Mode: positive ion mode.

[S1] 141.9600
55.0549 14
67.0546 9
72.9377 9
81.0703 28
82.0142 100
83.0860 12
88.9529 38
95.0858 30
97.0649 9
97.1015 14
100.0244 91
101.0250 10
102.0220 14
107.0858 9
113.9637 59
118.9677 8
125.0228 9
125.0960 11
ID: Formula: undetermined. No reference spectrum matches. RT = 1.3 min

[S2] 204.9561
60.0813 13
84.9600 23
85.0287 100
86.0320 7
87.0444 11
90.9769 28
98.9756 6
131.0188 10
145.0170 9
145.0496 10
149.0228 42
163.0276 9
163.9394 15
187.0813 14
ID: Likely inorganic or metal-containing ion. This scan alone may not settle the call. RT = 1.3 min

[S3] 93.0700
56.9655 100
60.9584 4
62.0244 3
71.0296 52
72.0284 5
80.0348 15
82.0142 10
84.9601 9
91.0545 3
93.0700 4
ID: Tentative composition C7H9+. This scan alone may not settle the call. Some main peaks are unassigned, so the spectrum may be mixed. RT = 1.3 min

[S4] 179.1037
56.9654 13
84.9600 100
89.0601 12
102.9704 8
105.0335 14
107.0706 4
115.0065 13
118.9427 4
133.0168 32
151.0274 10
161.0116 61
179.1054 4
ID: Ion formula C9H16NaO2+; adduct and structure open. Another ion of the same compound would help confirm this. Some main peaks are unassigned, so the spectrum may be mixed. RT = 1.3 min

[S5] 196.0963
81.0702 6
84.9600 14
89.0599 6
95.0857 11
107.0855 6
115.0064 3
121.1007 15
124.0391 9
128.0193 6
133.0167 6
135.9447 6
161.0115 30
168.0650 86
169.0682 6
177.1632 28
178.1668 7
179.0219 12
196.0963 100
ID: Ion C10H14NO3+, likely [M]+ of C10H14NO3; structure open. RT = 1.3 min.
Peak assignments: 81.0702 C6H9+ (loss of C4H5NO3) | 89.0599 C4H9O2+ (loss of C6H5NO) | 95.0857 C7H11+ (loss of C3H3NO3) | 107.0855 C8H11+ (loss of C2H3NO3) | 121.1007 C9H13+ (loss of CHNO3) | 124.0391 C6H6NO2+ (loss of C4H8O) | 168.0650 C8H10NO3+ (loss of C2H4) | 196.0963 precursor
Ranked candidates for C10H14NO3 [M]+: 13% CCOC(=O)c1ccc[n+](CCO)c1 (in silico) | 7% CCOC(=O)c1cc[n+](CCO)cc1 (in silico) | 80% other

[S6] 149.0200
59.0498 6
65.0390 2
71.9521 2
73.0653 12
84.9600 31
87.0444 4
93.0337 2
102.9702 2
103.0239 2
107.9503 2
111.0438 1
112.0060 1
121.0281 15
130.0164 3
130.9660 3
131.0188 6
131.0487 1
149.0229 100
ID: Fragments with one fitting formula: 93.0337 C6H5O+, 65.0390 C5H5+. Formula: undetermined. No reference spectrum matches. RT = 1.3 min

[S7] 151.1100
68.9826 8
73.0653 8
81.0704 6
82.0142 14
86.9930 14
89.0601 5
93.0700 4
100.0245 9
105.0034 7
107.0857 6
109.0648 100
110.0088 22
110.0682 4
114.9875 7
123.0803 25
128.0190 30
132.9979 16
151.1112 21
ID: Losses from the precursor: C2H4 to 123.0803. Fragments with one fitting formula: 123.0803 C8H11O+, 109.0648 C7H9O+, 107.0857 C8H11+, 89.0601 C4H9O2+, 81.0704 C6H9+, 73.0653 C4H9O+. Formula: undetermined. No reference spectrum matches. RT = 1.3 min

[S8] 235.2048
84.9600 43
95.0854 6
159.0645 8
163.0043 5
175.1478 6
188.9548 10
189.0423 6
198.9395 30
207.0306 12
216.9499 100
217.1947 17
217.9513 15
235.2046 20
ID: Tentative composition C16H27O+. This scan alone may not settle the call. Some main peaks are unassigned, so the spectrum may be mixed. RT = 1.4 min

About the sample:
Listed for the study as a whole: Bacteria, Fungi
Acquired on: Q Exactive Plus
This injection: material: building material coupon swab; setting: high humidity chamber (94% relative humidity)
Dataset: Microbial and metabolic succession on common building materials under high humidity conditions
